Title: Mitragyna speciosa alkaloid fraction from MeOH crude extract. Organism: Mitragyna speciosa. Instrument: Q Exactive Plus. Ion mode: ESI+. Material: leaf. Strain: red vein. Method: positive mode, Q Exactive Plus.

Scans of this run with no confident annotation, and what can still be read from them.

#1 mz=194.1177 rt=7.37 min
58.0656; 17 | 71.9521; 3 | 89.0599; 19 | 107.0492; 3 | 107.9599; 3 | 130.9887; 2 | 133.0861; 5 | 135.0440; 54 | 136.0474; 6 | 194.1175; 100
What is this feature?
Ion formula probably C11H16NO2+. May be an in-source fragment. Confidence 0.73.
Peak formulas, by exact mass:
  m/z 194.1175 C11H16NO2+ (precursor)
  m/z 135.0440 C8H7O2+
  m/z 107.0492 C7H7O+
  m/z 58.0656 C3H8N+

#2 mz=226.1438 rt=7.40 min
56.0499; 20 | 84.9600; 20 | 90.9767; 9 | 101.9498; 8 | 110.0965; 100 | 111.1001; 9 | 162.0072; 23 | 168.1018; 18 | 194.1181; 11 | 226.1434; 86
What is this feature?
Ion C12H20NO3+, likely [M+H]+ of C12H19NO3; structure open. Confidence 0.89.
Peak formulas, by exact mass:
  m/z 226.1434 C12H20NO3+ (precursor)
  m/z 194.1181 C11H16NO2+
  m/z 168.1018 C9H14NO2+
  m/z 110.0965 C7H12N+
  m/z 56.0499 C3H6N+

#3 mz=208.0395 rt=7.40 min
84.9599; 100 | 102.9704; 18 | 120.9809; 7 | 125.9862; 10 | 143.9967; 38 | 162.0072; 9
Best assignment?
Probably not a sample metabolite as such: calcium adduct ion, CaC7H10N3O2+. Confidence 0.80.

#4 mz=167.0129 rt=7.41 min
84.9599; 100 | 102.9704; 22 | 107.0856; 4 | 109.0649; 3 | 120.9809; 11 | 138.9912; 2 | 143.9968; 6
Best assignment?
Reads as inorganic or metal-containing ion. Confidence 0.80.

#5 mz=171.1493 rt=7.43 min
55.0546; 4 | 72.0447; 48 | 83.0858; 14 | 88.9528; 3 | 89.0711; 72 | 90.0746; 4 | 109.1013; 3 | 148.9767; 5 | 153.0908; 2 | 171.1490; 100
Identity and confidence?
Tentatively 3-Cyclohexyl-1,1-dimethylurea, CN(C)C(=O)NC1CCCCC1 or a related isomer (C9H18N2O, [M+H]+). Confidence 0.56.
Peak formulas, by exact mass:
  m/z 171.1490 C9H19N2O+ (precursor)
  m/z 89.0711 C3H9N2O+
  m/z 83.0858 C6H11+
  m/z 72.0447 C3H6NO+
  m/z 55.0546 C4H7+
Possible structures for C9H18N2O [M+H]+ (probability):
  3-Cyclohexyl-1,1-dimethylurea, CN(C)C(=O)NC1CCCCC1 (0.40)
  not listed (0.60)

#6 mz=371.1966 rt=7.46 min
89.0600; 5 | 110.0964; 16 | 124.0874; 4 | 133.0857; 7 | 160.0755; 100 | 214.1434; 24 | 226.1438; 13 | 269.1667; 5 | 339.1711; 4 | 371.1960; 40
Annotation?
Ion C21H27N2O4+, likely [M+H]+ of C21H26N2O4; structure open. Confidence 0.88.
Peak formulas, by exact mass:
  m/z 371.1960 C21H27N2O4+ (precursor)
  m/z 339.1711 C20H23N2O3+
  m/z 226.1438 C12H20NO3+
  m/z 214.1434 C11H20NO3+
  m/z 160.0755 C10H10NO+
  m/z 110.0964 C7H12N+

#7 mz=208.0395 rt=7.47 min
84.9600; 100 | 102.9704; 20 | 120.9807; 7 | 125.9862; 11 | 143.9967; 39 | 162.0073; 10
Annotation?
Probably not a sample metabolite as such: calcium adduct ion, CaC7H10N3O2+. Confidence 0.80.

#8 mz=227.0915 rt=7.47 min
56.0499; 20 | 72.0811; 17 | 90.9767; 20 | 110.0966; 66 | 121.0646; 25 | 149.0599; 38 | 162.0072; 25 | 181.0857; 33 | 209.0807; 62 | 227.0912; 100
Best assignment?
Ion formula C11H15O5+; adduct and structure open. Confidence 0.95.
Peak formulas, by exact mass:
  m/z 227.0912 C11H15O5+ (precursor)
  m/z 209.0807 C11H13O4+
  m/z 181.0857 C10H13O3+
  m/z 149.0599 C9H9O2+
  m/z 121.0646 C8H9O+
Possible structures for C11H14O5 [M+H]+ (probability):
  Genipin, COC(=O)C1=COC(O)C2C(CO)=CCC12 (0.18)
  COC(=O)C1=COC(O)C2C1CC1OC12C (0.13)
  not listed (0.69)

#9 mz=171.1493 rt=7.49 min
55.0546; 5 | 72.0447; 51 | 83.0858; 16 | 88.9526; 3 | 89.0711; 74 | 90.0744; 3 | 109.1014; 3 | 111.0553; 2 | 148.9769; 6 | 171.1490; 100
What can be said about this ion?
Tentatively 3-Cyclohexyl-1,1-dimethylurea, CN(C)C(=O)NC1CCCCC1 or a related isomer (C9H18N2O, [M+H]+). Confidence 0.56.
Peak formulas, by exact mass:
  m/z 171.1490 C9H19N2O+ (precursor)
  m/z 89.0711 C3H9N2O+
  m/z 83.0858 C6H11+
  m/z 72.0447 C3H6NO+
  m/z 55.0546 C4H7+
Possible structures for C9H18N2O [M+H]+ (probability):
  3-Cyclohexyl-1,1-dimethylurea, CN(C)C(=O)NC1CCCCC1 (0.41)
  not listed (0.59)

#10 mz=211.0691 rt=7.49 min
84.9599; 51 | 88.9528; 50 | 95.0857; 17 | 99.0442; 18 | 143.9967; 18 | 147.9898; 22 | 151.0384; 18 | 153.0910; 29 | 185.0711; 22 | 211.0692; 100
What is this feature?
Unassigned.

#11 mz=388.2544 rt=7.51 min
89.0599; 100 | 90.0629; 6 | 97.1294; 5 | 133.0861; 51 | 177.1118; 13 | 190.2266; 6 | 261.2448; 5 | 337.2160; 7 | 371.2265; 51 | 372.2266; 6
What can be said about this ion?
Likely Octaethylene glycol, OCCOCCOCCOCCOCCOCCOCCOCCO (C16H34O9, [M+NH4]+). Likely class: Organooxygen compounds. Confidence 0.90.
Peak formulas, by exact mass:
  m/z 371.2265 C16H35O9+
  m/z 177.1118 C8H17O4+
  m/z 133.0861 C6H13O3+
  m/z 89.0599 C4H9O2+
Possible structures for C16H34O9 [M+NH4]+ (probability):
  Octaethylene glycol, OCCOCCOCCOCCOCCOCCOCCOCCO (0.90)
  not listed (0.10)

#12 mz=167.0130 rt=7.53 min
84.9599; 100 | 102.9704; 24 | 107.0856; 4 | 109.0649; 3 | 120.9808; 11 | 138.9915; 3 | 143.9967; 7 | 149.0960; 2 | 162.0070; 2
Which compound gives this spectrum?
Reads as inorganic or metal-containing ion. Confidence 0.80.

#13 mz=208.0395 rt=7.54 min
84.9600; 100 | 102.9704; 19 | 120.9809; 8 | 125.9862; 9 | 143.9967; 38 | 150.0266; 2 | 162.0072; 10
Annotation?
Probably not a sample metabolite as such: calcium adduct ion, CaC7H10N3O2+. Confidence 0.80.

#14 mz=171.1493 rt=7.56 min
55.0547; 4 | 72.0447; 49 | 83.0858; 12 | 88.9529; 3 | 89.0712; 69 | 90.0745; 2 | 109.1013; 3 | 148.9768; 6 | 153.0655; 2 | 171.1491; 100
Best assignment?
Tentatively 3-Cyclohexyl-1,1-dimethylurea, CN(C)C(=O)NC1CCCCC1 or a related isomer (C9H18N2O, [M+H]+). Confidence 0.56.
Peak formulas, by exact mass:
  m/z 171.1491 C9H19N2O+ (precursor)
  m/z 109.1013 C8H13+
  m/z 89.0712 C3H9N2O+
  m/z 83.0858 C6H11+
  m/z 72.0447 C3H6NO+
  m/z 55.0547 C4H7+
Possible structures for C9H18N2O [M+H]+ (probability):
  3-Cyclohexyl-1,1-dimethylurea, CN(C)C(=O)NC1CCCCC1 (0.40)
  not listed (0.60)

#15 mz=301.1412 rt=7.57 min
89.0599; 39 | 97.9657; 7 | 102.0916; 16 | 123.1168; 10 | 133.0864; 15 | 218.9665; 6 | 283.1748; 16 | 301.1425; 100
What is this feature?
Low-mass fragments fit 133.0864 C6H13O3+, 123.1168 C9H15+, 102.0916 C5H12NO+, 89.0599 C4H9O2+. Often a marker: 133.0864 (polyethylene glycol unit), 89.0599 (polyethylene glycol unit); isomers are possible.

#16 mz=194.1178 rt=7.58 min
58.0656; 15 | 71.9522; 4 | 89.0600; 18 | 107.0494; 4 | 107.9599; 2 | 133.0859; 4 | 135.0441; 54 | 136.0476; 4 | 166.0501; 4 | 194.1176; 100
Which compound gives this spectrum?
Ion formula probably C11H16NO2+. This spectrum alone may not be enough to confirm it. Confidence 0.78.
Peak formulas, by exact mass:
  m/z 194.1176 C11H16NO2+ (precursor)
  m/z 135.0441 C8H7O2+
  m/z 107.0494 C7H7O+
  m/z 58.0656 C3H8N+
Possible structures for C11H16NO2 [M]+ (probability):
  (4-carboxyphenyl)methyl-trimethylazanium, C[N+](C)(C)Cc1ccc(C(=O)O)cc1 (0.30)
  not listed (0.70)

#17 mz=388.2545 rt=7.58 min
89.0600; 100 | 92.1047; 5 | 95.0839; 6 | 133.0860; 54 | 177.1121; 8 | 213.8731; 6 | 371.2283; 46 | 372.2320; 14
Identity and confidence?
Likely Octaethylene glycol, OCCOCCOCCOCCOCCOCCOCCOCCO (C16H34O9, [M+NH4]+). Confidence 0.90.
Peak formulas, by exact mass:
  m/z 371.2283 C16H35O9+
  m/z 177.1121 C8H17O4+
  m/z 133.0860 C6H13O3+
  m/z 89.0600 C4H9O2+
Possible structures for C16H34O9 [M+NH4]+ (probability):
  Octaethylene glycol, OCCOCCOCCOCCOCCOCCOCCOCCO (0.90)
  not listed (0.10)

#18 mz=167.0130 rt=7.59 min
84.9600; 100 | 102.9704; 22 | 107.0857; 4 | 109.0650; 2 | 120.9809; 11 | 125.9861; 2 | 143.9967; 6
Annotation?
Reads as inorganic or metal-containing ion. Confidence 0.80.

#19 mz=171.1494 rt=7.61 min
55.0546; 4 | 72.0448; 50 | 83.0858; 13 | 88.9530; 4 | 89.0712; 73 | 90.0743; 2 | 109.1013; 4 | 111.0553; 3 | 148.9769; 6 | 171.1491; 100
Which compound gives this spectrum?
Tentatively 3-Cyclohexyl-1,1-dimethylurea, CN(C)C(=O)NC1CCCCC1 or a related isomer (C9H18N2O, [M+H]+). Confidence 0.56.
Peak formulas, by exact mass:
  m/z 171.1491 C9H19N2O+ (precursor)
  m/z 109.1013 C8H13+
  m/z 89.0712 C3H9N2O+
  m/z 83.0858 C6H11+
  m/z 72.0448 C3H6NO+
  m/z 55.0546 C4H7+
Possible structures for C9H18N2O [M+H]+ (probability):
  3-Cyclohexyl-1,1-dimethylurea, CN(C)C(=O)NC1CCCCC1 (0.40)
  not listed (0.60)

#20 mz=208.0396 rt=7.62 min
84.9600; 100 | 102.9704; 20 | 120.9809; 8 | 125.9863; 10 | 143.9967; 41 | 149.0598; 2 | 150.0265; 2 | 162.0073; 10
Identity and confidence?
Probably not a sample metabolite as such: calcium adduct ion, CaC7H10N3O2+. Confidence 0.80.

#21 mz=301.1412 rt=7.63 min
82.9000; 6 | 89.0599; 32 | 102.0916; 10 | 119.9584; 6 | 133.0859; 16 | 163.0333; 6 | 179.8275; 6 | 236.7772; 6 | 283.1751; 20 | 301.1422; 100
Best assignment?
Low-mass fragments fit 102.0916 C5H12NO+, 89.0599 C4H9O2+. Often a marker: 89.0599 (polyethylene glycol unit); isomers are possible.

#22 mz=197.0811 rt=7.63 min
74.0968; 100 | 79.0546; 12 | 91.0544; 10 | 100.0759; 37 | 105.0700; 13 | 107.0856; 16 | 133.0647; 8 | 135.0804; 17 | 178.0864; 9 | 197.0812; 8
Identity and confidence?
Ion C10H13O4+, likely [M+H]+ of C10H12O4; structure open. Some main peaks are unassigned, so the spectrum may be mixed.

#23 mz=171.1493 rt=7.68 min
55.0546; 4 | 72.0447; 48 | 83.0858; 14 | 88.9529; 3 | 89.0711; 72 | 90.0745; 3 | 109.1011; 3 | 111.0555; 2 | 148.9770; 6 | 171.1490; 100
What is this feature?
Ion C9H19N2O+, likely [M+H]+ of C9H18N2O; structure open. Confidence 0.88.
Peak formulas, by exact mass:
  m/z 171.1490 C9H19N2O+ (precursor)
  m/z 109.1011 C8H13+
  m/z 89.0711 C3H9N2O+
  m/z 83.0858 C6H11+
  m/z 72.0447 C3H6NO+
  m/z 55.0546 C4H7+
Possible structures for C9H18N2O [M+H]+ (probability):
  3-Cyclohexyl-1,1-dimethylurea, CN(C)C(=O)NC1CCCCC1 (0.14)
  not listed (0.86)

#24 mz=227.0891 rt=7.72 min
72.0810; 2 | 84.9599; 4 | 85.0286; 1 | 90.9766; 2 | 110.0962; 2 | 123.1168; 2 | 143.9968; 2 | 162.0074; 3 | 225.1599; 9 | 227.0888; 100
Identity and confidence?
Ion formula probably C9H16NaO5+. Another ion of the same compound would help confirm this.

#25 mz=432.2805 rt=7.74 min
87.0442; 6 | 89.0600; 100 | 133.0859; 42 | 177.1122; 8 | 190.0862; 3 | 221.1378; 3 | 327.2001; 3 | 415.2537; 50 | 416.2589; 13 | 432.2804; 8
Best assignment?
Likely Nonaethylene glycol, OCCOCCOCCOCCOCCOCCOCCOCCOCCO (C18H38O10, [M+NH4]+). Likely class: Organooxygen compounds. Confidence 0.87.
Peak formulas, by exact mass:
  m/z 432.2804 C18H42NO10+ (precursor)
  m/z 415.2537 C18H39O10+
  m/z 177.1122 C8H17O4+
  m/z 133.0859 C6H13O3+
  m/z 89.0600 C4H9O2+
  m/z 87.0442 C4H7O2+
Possible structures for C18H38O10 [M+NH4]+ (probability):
  Nonaethylene glycol, OCCOCCOCCOCCOCCOCCOCCOCCOCCO (0.87)
  not listed (0.13)

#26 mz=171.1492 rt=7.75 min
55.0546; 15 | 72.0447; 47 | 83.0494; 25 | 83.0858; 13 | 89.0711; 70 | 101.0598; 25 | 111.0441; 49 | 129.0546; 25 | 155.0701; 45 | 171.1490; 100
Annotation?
Ion C9H19N2O+, likely [M+H]+ of C9H18N2O; structure open. Confidence 0.87.
Peak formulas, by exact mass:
  m/z 171.1490 C9H19N2O+ (precursor)
  m/z 89.0711 C3H9N2O+
  m/z 83.0858 C6H11+
  m/z 83.0494 C5H7O+
  m/z 72.0447 C3H6NO+
  m/z 55.0546 C4H7+

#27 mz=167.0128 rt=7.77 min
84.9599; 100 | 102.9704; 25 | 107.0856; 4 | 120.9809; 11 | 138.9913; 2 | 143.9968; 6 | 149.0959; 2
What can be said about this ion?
Reads as inorganic or metal-containing ion. Confidence 0.80.

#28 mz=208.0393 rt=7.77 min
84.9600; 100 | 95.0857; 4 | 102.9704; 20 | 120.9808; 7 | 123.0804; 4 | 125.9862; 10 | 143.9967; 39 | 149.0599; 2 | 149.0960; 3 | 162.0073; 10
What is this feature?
Probably not a sample metabolite as such: calcium adduct ion, CaC7H10N3O2+. Confidence 0.80.

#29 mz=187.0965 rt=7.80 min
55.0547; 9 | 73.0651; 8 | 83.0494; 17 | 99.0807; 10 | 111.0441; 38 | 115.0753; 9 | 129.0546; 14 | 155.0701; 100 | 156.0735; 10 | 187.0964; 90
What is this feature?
Ion C9H15O4+, likely [M+H]+ of C9H14O4; structure open. Confidence 0.74.
Peak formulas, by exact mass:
  m/z 187.0964 C9H15O4+ (precursor)
  m/z 155.0701 C8H11O3+
  m/z 129.0546 C6H9O3+
  m/z 115.0753 C6H11O2+
  m/z 111.0441 C6H7O2+
  m/z 99.0807 C6H11O+
  m/z 83.0494 C5H7O+
  m/z 73.0651 C4H9O+
  m/z 55.0547 C4H7+

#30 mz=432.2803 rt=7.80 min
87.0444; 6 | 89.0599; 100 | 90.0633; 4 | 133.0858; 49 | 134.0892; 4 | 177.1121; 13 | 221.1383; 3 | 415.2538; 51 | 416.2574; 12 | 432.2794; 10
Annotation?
Likely Nonaethylene glycol, OCCOCCOCCOCCOCCOCCOCCOCCOCCO (C18H38O10, [M+NH4]+). Likely class: Organooxygen compounds. Confidence 0.87.
Peak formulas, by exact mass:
  m/z 432.2794 C18H42NO10+ (precursor)
  m/z 415.2538 C18H39O10+
  m/z 177.1121 C8H17O4+
  m/z 133.0858 C6H13O3+
  m/z 89.0599 C4H9O2+
  m/z 87.0444 C4H7O2+
Possible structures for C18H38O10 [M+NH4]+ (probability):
  Nonaethylene glycol, OCCOCCOCCOCCOCCOCCOCCOCCOCCO (0.87)
  not listed (0.13)

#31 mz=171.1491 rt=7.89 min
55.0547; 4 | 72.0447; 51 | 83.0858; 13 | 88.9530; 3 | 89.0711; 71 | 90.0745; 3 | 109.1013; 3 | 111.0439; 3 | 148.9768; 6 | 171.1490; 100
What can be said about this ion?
Tentatively 3-Cyclohexyl-1,1-dimethylurea, CN(C)C(=O)NC1CCCCC1 or a related isomer (C9H18N2O, [M+H]+). Confidence 0.56.
Peak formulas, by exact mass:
  m/z 171.1490 C9H19N2O+ (precursor)
  m/z 89.0711 C3H9N2O+
  m/z 83.0858 C6H11+
  m/z 72.0447 C3H6NO+
  m/z 55.0547 C4H7+
Possible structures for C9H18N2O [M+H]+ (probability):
  3-Cyclohexyl-1,1-dimethylurea, CN(C)C(=O)NC1CCCCC1 (0.40)
  not listed (0.60)

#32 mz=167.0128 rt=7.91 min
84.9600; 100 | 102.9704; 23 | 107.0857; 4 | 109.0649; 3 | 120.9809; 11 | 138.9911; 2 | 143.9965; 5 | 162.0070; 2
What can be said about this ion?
Reads as inorganic or metal-containing ion. Confidence 0.80.

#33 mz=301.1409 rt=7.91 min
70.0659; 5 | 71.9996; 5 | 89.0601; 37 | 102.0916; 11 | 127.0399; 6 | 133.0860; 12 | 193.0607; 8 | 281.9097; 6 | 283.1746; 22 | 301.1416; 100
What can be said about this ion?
Low-mass fragments fit 127.0399 C6H7O3+, 102.0916 C5H12NO+, 89.0601 C4H9O2+, 70.0659 C4H8N+. Often a marker: 89.0601 (polyethylene glycol unit); isomers are possible.

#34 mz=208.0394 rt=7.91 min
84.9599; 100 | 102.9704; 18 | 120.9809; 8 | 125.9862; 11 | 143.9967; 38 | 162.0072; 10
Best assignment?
Probably not a sample metabolite as such: calcium adduct ion, CaC7H10N3O2+. Confidence 0.80.
